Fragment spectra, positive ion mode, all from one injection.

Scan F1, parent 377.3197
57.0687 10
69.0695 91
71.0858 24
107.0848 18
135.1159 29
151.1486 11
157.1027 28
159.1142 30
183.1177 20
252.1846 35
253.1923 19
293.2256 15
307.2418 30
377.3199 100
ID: Best ion formula, uncertain: C28H41+. Likely class: Steroids and steroid derivatives. RT = 845 s.
Assigned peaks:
- 69.0695 = C5H9+
- 71.0858 = C5H11+
- 107.0848 = C8H11+
- 135.1159 = C10H15+
- 151.1486 = C11H19+
- 293.2256 = C22H29+ (loss of C6H12)
- 307.2418 = C23H31+ (loss of C5H10)
- 377.3199 = C28H41+ precursor

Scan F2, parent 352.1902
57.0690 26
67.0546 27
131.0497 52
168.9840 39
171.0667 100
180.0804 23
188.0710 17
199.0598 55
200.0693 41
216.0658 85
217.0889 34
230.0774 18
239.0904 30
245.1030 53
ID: Ion formula C22H26NO3+; adduct and structure open. This scan alone may not settle the call. RT = 865 s.
Assigned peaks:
- 57.0690 = C4H9+
- 67.0546 = C5H7+
- 131.0497 = C9H7O+
- 171.0667 = C11H9NO+•
- 180.0804 = C13H10N+
- 188.0710 = C11H10NO2+
- 200.0693 = C12H10NO2+
- 216.0658 = C12H10NO3+
- 217.0889 = C16H11N+•
- 245.1030 = C14H15NO3+•

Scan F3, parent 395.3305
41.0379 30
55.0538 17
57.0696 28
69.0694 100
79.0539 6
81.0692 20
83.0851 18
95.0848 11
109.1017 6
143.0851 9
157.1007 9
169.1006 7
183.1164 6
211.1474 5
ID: Ion C28H43O+, likely [M+H]+ of C28H42O; structure open. RT = 838 s.
Assigned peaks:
- 41.0379 = C3H5+
- 55.0538 = C4H7+
- 57.0696 = C4H9+
- 69.0694 = C5H9+
- 79.0539 = C6H7+
- 81.0692 = C6H9+
- 83.0851 = C6H11+
- 95.0848 = C7H11+
- 109.1017 = C8H13+
- 143.0851 = C11H11+
- 157.1007 = C12H13+
- 169.1006 = C13H13+
- 183.1164 = C14H15+
- 211.1474 = C16H19+
Ranked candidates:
- CC(C)C(C)C=CC(C)C1CC=C2C3=C(CCC21C)C1(C)CCC(O)CC1=CC3 as [M+H]+: 30%
- Cc1c2c(cc3c1CCC1(C)C3CCC1C(C)C=CC(C)C(C)C)CC(O)CC2 as [M+H]+: 8%
- Cerevisterol, CC(C)C(C)C=CC(C)C1CCC2C3=CC(O)C4(O)CC(O)CCC4(C)C3CCC21C as [M+H-2H2O]+: 5%
- none of these: 57%

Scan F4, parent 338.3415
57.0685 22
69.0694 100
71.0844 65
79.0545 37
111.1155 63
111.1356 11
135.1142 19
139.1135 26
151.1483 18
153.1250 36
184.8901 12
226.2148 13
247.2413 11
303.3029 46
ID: Ion C22H44NO+, likely [M+H]+ of C22H43NO; structure open. RT = 853 s.
Assigned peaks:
- 69.0694 = C5H9+
- 71.0844 = C5H11+
- 79.0545 = C6H7+
- 151.1483 = C11H19+
- 226.2148 = C14H28NO+
- 303.3029 = C22H39+ (loss of H2O + NH3)

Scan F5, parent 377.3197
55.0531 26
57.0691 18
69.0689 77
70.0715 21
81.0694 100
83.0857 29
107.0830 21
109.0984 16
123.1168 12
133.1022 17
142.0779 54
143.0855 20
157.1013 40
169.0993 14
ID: Best ion formula, uncertain: C28H41+. RT = 845 s.
Assigned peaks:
- 57.0691 = C4H9+
- 69.0689 = C5H9+
- 81.0694 = C6H9+
- 83.0857 = C6H11+
- 123.1168 = C9H15+
- 142.0779 = C11H10+•
- 143.0855 = C11H11+
- 157.1013 = C12H13+

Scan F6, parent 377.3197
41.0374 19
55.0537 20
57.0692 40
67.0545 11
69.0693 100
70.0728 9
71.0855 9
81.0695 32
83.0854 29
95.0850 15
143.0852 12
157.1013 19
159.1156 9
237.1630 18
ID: Ion formula C28H41+; adduct and structure open. This scan alone may not settle the call. RT = 836 s.
Assigned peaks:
- 55.0537 = C4H7+
- 57.0692 = C4H9+
- 67.0545 = C5H7+
- 69.0693 = C5H9+
- 71.0855 = C5H11+
- 81.0695 = C6H9+
- 83.0854 = C6H11+
- 95.0850 = C7H11+
- 143.0852 = C11H11+
- 157.1013 = C12H13+
- 159.1156 = C12H15+
- 237.1630 = C18H21+
Ranked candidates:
- 5,6-Epoxyergosterol, CC(C)C(C)C=CC(C)C1CCC2C3=CC4OC45CC(O)CCC5(C)C3CCC21C as [M+H-2H2O]+: 13%
- CC(C)C(C)C=CC(C)C1CCC2=C3C=CC4=CC=CCC4(C)C3CCC21C as [M+H]+ (in silico): 9%
- none of these: 78%

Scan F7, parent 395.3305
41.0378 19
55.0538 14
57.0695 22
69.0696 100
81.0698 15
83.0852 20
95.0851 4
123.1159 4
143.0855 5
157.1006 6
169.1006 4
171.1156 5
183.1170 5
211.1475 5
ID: Ion C28H43O+, likely [M+H]+ of C28H42O; structure open. RT = 839 s.
Assigned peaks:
- 41.0378 = C3H5+
- 55.0538 = C4H7+
- 57.0695 = C4H9+
- 69.0696 = C5H9+
- 81.0698 = C6H9+
- 83.0852 = C6H11+
- 95.0851 = C7H11+
- 123.1159 = C9H15+
- 143.0855 = C11H11+
- 157.1006 = C12H13+
- 169.1006 = C13H13+
- 171.1156 = C13H15+
- 183.1170 = C14H15+
- 211.1475 = C16H19+
Ranked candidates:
- CC(C)C(C)C=CC(C)C1CC=C2C3=C(CCC21C)C1(C)CCC(O)CC1=CC3 as [M+H]+: 30%
- Cc1c2c(cc3c1CCC1(C)C3CCC1C(C)C=CC(C)C(C)C)CC(O)CC2 as [M+H]+: 8%
- Cerevisterol, CC(C)C(C)C=CC(C)C1CCC2C3=CC(O)C4(O)CC(O)CCC4(C)C3CCC21C as [M+H-2H2O]+: 5%
- none of these: 57%

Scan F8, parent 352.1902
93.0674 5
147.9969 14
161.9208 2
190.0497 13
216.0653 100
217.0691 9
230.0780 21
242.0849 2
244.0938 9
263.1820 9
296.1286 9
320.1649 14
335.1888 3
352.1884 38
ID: Best ion formula, uncertain: C22H26NO3+. RT = 861 s.
Assigned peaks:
- 190.0497 = C10H8NO3+
- 216.0653 = C12H10NO3+
- 296.1286 = C18H18NO3+ (loss of C4H8)
- 320.1649 = C21H22NO2+ (loss of CH4O)
- 352.1884 = C22H26NO3+ precursor

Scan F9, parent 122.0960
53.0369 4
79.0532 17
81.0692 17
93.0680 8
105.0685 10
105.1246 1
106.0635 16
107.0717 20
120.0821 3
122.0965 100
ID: Ion formula C8H12N+; adduct and structure open. This scan alone may not settle the call. RT = 834 s.
Assigned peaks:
- 79.0532 = C6H7+ (loss of C2H5N)
- 81.0692 = C6H9+ (loss of C2H3N)
- 107.0717 = C7H9N+•
- 122.0965 = C8H12N+ precursor

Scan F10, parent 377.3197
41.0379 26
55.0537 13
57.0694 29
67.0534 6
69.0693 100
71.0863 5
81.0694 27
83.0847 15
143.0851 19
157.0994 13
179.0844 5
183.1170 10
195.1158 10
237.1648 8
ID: Ion formula C28H41+; adduct and structure open. This scan alone may not settle the call. RT = 834 s.
Assigned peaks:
- 41.0379 = C3H5+
- 55.0537 = C4H7+
- 57.0694 = C4H9+
- 67.0534 = C5H7+
- 69.0693 = C5H9+
- 71.0863 = C5H11+
- 81.0694 = C6H9+
- 83.0847 = C6H11+
- 143.0851 = C11H11+
- 179.0844 = C14H11+
- 183.1170 = C14H15+
- 195.1158 = C15H15+
Ranked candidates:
- 5,6-Epoxyergosterol, CC(C)C(C)C=CC(C)C1CCC2C3=CC4OC45CC(O)CCC5(C)C3CCC21C as [M+H-2H2O]+: 13%
- CC(C)C(C)C=CC(C)C1CCC2=C3C=CC4=CC=CCC4(C)C3CCC21C as [M+H]+ (in silico): 9%
- none of these: 78%

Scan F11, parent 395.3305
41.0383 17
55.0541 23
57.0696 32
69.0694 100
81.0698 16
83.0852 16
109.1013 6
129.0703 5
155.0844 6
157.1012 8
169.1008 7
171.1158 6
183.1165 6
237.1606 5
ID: Ion C28H43O+, likely [M+H]+ of C28H42O; structure open. RT = 840 s.
Assigned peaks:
- 41.0383 = C3H5+
- 55.0541 = C4H7+
- 57.0696 = C4H9+
- 69.0694 = C5H9+
- 81.0698 = C6H9+
- 83.0852 = C6H11+
- 109.1013 = C8H13+
- 129.0703 = C10H9+
- 155.0844 = C12H11+
- 157.1012 = C12H13+
- 169.1008 = C13H13+
- 171.1158 = C13H15+
- 183.1165 = C14H15+
Ranked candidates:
- CC(C)C(C)C=CC(C)C1CC=C2C3=C(CCC21C)C1(C)CCC(O)CC1=CC3 as [M+H]+: 30%
- Cc1c2c(cc3c1CCC1(C)C3CCC1C(C)C=CC(C)C(C)C)CC(O)CC2 as [M+H]+: 8%
- Cerevisterol, CC(C)C(C)C=CC(C)C1CCC2C3=CC(O)C4(O)CC(O)CCC4(C)C3CCC21C as [M+H-2H2O]+: 5%
- none of these: 57%

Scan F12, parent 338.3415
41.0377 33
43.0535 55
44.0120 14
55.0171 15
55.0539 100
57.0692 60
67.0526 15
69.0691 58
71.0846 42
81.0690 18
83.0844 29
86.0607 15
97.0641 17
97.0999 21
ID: Ion C22H44NO+, likely [M+H]+ of C22H43NO; structure open. RT = 847 s.
Assigned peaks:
- 41.0377 = C3H5+
- 43.0535 = C3H7+
- 44.0120 = CH2NO+
- 55.0171 = C3H3O+
- 55.0539 = C4H7+
- 57.0692 = C4H9+
- 69.0691 = C5H9+
- 71.0846 = C5H11+
- 81.0690 = C6H9+
- 83.0844 = C6H11+
- 86.0607 = C4H8NO+
- 97.0641 = C6H9O+

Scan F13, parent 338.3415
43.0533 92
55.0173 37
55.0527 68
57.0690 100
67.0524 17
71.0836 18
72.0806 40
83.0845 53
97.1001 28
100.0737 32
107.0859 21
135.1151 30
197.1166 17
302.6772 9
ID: Ion C22H44NO+, likely [M+H]+ of C22H43NO; structure open. Likely class: Fatty Acyls. RT = 853 s.
Assigned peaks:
- 43.0533 = C3H7+
- 55.0173 = C3H3O+
- 57.0690 = C4H9+
- 72.0806 = C4H10N+
- 83.0845 = C6H11+
- 97.1001 = C7H13+
- 107.0859 = C8H11+

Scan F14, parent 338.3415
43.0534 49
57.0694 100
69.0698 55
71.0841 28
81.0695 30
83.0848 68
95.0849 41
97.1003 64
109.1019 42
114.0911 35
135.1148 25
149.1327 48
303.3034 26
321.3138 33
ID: Ion C22H44NO+, likely [M+H]+ of C22H43NO; structure open. RT = 847 s.
Assigned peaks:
- 43.0534 = C3H7+
- 57.0694 = C4H9+
- 69.0698 = C5H9+
- 81.0695 = C6H9+
- 83.0848 = C6H11+
- 95.0849 = C7H11+
- 97.1003 = C7H13+
- 114.0911 = C6H12NO+
- 149.1327 = C11H17+
- 303.3034 = C22H39+ (loss of H2O + NH3)
- 321.3138 = C22H41O+ (loss of NH3)

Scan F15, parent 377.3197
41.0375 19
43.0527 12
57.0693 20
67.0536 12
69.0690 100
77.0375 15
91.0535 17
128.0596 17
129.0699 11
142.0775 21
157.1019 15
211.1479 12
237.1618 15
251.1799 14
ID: Ion formula C28H41+; adduct and structure open. This scan alone may not settle the call. RT = 831 s.
Assigned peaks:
- 57.0693 = C4H9+
- 67.0536 = C5H7+
- 69.0690 = C5H9+
- 77.0375 = C6H5+
- 91.0535 = C7H7+
- 129.0699 = C10H9+
- 142.0775 = C11H10+•
- 211.1479 = C16H19+
- 237.1618 = C18H21+
- 251.1799 = C19H23+
Ranked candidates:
- 5,6-Epoxyergosterol, CC(C)C(C)C=CC(C)C1CCC2C3=CC4OC45CC(O)CCC5(C)C3CCC21C as [M+H-2H2O]+: 14%
- CC(C)C(C)C=CC(C)C1CCC2=C3C=CC4=CC=CCC4(C)C3CCC21C as [M+H]+ (in silico): 10%
- none of these: 76%

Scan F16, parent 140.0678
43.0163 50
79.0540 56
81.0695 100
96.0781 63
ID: Best ion formula, uncertain: C5H11NNaO2+. This scan alone may not settle the call. Some main peaks are unassigned, so the spectrum may be mixed. RT = 860 s

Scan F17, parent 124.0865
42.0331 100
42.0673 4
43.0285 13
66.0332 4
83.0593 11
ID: Tentatively 3,3'-Iminobispropanenitrile, N#CCCNCCC#N (C6H9N3, [M+H]+). RT = 860 s.
Assigned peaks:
- 42.0331 = C2H4N+ (loss of C4H6N2)
- 83.0593 = C4H7N2+ (loss of C2H3N)
Ranked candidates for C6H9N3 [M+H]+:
- 3,3'-Iminobispropanenitrile, N#CCCNCCC#N: 63%
- 2,5-dimethylpyrimidin-4-amine, Cc1ncc(C)c(N)n1: 8%
- 2,4,6-trimethyl-1,3,5-triazine, Cc1nc(C)nc(C)n1: 5%
- none of these: 24%

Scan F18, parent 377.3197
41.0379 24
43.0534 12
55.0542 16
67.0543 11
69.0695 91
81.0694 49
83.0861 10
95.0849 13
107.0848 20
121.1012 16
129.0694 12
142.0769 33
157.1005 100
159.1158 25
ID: Ion C28H41+, likely [M+H-2H2O]+ of C28H44O2; structure open. This scan alone may not settle the call. RT = 838 s.
Assigned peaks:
- 41.0379 = C3H5+
- 43.0534 = C3H7+
- 55.0542 = C4H7+
- 67.0543 = C5H7+
- 69.0695 = C5H9+
- 81.0694 = C6H9+
- 83.0861 = C6H11+
- 95.0849 = C7H11+
- 107.0848 = C8H11+
- 121.1012 = C9H13+
- 129.0694 = C10H9+
- 142.0769 = C11H10+•
- 157.1005 = C12H13+
- 159.1158 = C12H15+
Ranked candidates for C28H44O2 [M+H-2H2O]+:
- 5,6-Epoxyergosterol, CC(C)C(C)C=CC(C)C1CCC2C3=CC4OC45CC(O)CCC5(C)C3CCC21C: 17%
- CC(C)C(C)C=CC(C)C1CCC2C3=CCC4(O)CC(O)CCC4(C)C3=CCC21C (in silico): 4%
- CC(C)C(C)C=CC(C)C1CCC2C3=CC(O)C4=CC(O)CCC4(C)C3CCC21C (in silico): 3%
- none of these: 76%

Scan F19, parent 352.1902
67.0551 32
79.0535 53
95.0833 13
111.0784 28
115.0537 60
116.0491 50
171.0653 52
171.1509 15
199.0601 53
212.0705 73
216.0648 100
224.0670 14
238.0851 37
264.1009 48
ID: Best ion formula, uncertain: C22H26NO3+. RT = 861 s.
Assigned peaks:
- 79.0535 = C6H7+
- 115.0537 = C9H7+
- 116.0491 = C8H6N+
- 212.0705 = C13H10NO2+
- 216.0648 = C12H10NO3+
- 238.0851 = C15H12NO2+
- 264.1009 = C17H14NO2+ (loss of C5H12O)

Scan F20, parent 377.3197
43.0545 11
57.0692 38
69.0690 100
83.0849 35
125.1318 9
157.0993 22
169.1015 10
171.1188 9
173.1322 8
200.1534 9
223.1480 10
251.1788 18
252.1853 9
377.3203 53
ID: Ion C28H41+, likely [M+H-2H2O]+ of C28H44O2; structure open. Likely class: Steroids and steroid derivatives. RT = 831 s.
Assigned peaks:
- 43.0545 = C3H7+
- 57.0692 = C4H9+
- 69.0690 = C5H9+
- 83.0849 = C6H11+
- 125.1318 = C9H17+
- 169.1015 = C13H13+
- 173.1322 = C13H17+
- 223.1480 = C17H19+
- 251.1788 = C19H23+
- 377.3203 = C28H41+ precursor
Ranked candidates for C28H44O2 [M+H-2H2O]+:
- 5,6-Epoxyergosterol, CC(C)C(C)C=CC(C)C1CCC2C3=CC4OC45CC(O)CCC5(C)C3CCC21C: 16%
- CC(C)C(C)C=CC(C)C1CCC2C3=CCC4(O)CC(O)CCC4(C)C3=CCC21C (in silico): 4%
- CC(C)C(C)C=CC(C)C1CCC2C3=CC(O)C4=CC(O)CCC4(C)C3CCC21C (in silico): 4%
- none of these: 76%

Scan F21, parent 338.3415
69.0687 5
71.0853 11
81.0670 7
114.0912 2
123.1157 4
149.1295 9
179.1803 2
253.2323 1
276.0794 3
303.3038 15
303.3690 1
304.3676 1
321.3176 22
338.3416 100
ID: Ion formula C22H44NO+; adduct and structure open. RT = 852 s

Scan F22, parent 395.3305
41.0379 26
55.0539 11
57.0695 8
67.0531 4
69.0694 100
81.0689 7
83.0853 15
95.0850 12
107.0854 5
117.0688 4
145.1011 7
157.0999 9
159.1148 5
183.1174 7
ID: Ion C28H43O+, likely [M+H]+ of C28H42O; structure open. RT = 842 s.
Assigned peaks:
- 41.0379 = C3H5+
- 55.0539 = C4H7+
- 57.0695 = C4H9+
- 67.0531 = C5H7+
- 69.0694 = C5H9+
- 81.0689 = C6H9+
- 83.0853 = C6H11+
- 95.0850 = C7H11+
- 107.0854 = C8H11+
- 117.0688 = C9H9+
- 145.1011 = C11H13+
- 157.0999 = C12H13+
Ranked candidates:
- CC(C)C(C)C=CC(C)C1CC=C2C3=C(CCC21C)C1(C)CCC(O)CC1=CC3 as [M+H]+: 30%
- Cc1c2c(cc3c1CCC1(C)C3CCC1C(C)C=CC(C)C(C)C)CC(O)CC2 as [M+H]+: 8%
- Cerevisterol, CC(C)C(C)C=CC(C)C1CCC2C3=CC(O)C4(O)CC(O)CCC4(C)C3CCC21C as [M+H-2H2O]+: 5%
- none of these: 57%

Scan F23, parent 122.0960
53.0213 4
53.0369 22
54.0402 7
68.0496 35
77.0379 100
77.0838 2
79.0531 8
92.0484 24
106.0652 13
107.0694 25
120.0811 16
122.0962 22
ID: Ion C8H12N+, likely [M+H]+ of C8H11N; structure open. This scan alone may not settle the call. RT = 864 s.
Assigned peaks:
- 68.0496 = C4H6N+ (loss of C4H6)
- 77.0379 = C6H5+ (loss of C2H7N)
- 79.0531 = C6H7+ (loss of C2H5N)
- 92.0484 = C6H6N+ (loss of C2H6)
- 106.0652 = C7H8N+ (loss of CH4)
- 122.0962 = C8H12N+ precursor
Ranked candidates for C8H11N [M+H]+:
- 2,4,6-Trimethylpyridine, Cc1cc(C)nc(C)c1: 43%
- 2,3,6-trimethylpyridine, Cc1ccc(C)c(C)n1: 6%
- none of these: 51%

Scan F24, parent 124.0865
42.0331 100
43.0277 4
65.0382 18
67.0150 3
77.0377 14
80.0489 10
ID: Tentatively 2-amino-4,6-dimethylpyrimidine, Cc1cc(C)nc(N)n1 (C6H9N3, [M+H]+). RT = 855 s.
Assigned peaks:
- 42.0331 = C2H4N+ (loss of C4H6N2)
- 65.0382 = C5H5+ (loss of CH5N3)
- 80.0489 = C5H6N+ (loss of CH4N2)
Ranked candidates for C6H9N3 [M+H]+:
- 2-amino-4,6-dimethylpyrimidine, Cc1cc(C)nc(N)n1: 63%
- none of these: 37%

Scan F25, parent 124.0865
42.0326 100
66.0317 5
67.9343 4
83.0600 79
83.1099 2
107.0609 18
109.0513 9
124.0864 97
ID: Ion formula C6H10N3+; adduct and structure open. This scan alone may not settle the call. RT = 848 s

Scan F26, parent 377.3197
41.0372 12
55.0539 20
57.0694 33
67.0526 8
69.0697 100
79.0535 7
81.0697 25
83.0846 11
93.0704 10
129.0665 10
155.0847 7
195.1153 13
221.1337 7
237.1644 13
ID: Ion formula C28H41+; adduct and structure open. This scan alone may not settle the call. RT = 833 s.
Assigned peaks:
- 55.0539 = C4H7+
- 57.0694 = C4H9+
- 69.0697 = C5H9+
- 79.0535 = C6H7+
- 81.0697 = C6H9+
- 83.0846 = C6H11+
- 93.0704 = C7H9+
- 155.0847 = C12H11+
- 195.1153 = C15H15+
- 237.1644 = C18H21+
Ranked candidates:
- 5,6-Epoxyergosterol, CC(C)C(C)C=CC(C)C1CCC2C3=CC4OC45CC(O)CCC5(C)C3CCC21C as [M+H-2H2O]+: 14%
- CC(C)C(C)C=CC(C)C1CCC2=C3C=CC4=CC=CCC4(C)C3CCC21C as [M+H]+ (in silico): 10%
- none of these: 76%

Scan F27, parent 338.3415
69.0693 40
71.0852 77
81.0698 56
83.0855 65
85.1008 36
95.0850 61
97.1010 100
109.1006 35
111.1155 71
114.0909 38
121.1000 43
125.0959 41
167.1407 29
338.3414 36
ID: A weak lead: FA 22:1 amide, C22H43NO, [M+H]+. RT = 850 s.
Assigned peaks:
- 69.0693 = C5H9+
- 71.0852 = C5H11+
- 81.0698 = C6H9+
- 83.0855 = C6H11+
- 85.1008 = C6H13+
- 95.0850 = C7H11+
- 97.1010 = C7H13+
- 109.1006 = C8H13+
- 114.0909 = C6H12NO+
- 121.1000 = C9H13+
- 125.0959 = C8H13O+
- 338.3414 = C22H44NO+ precursor

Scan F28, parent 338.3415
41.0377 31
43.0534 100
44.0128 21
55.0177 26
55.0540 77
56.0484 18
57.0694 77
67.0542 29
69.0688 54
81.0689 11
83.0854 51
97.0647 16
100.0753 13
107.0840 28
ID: Ion C22H44NO+, likely [M+H]+ of C22H43NO; structure open. RT = 850 s.
Assigned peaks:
- 41.0377 = C3H5+
- 43.0534 = C3H7+
- 44.0128 = CH2NO+
- 55.0177 = C3H3O+
- 55.0540 = C4H7+
- 56.0484 = C3H6N+
- 57.0694 = C4H9+
- 67.0542 = C5H7+
- 69.0688 = C5H9+
- 81.0689 = C6H9+
- 83.0854 = C6H11+
- 97.0647 = C6H9O+
- 100.0753 = C5H10NO+

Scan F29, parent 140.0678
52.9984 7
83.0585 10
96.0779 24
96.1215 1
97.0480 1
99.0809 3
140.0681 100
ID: Ion C5H11NNaO2+, likely [M+Na]+ of C5H11NO2; structure open. This scan alone may not settle the call. RT = 859 s.
Assigned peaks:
- 96.0779 = C4H11NNa+ (loss of CO2)
- 140.0681 = C5H11NNaO2+ precursor
Ranked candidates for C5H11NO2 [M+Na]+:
- 4-aminopentanoic acid, CC(N)CCC(=O)O: 14%
- NAE 3:0, CCC(=O)NCCO: 3%
- none of these: 83%

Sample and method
Species: Aspergillus section Flavi
MS platform: Agilent Quadrupole Time-of-Flight LC/MS
Run details: time: 7 days; medium: Czapek yeast agar (CYA); material: agar culture plugs; extract: isopropanol:ethyl acetate (1:3) with 1% formic acid
Title: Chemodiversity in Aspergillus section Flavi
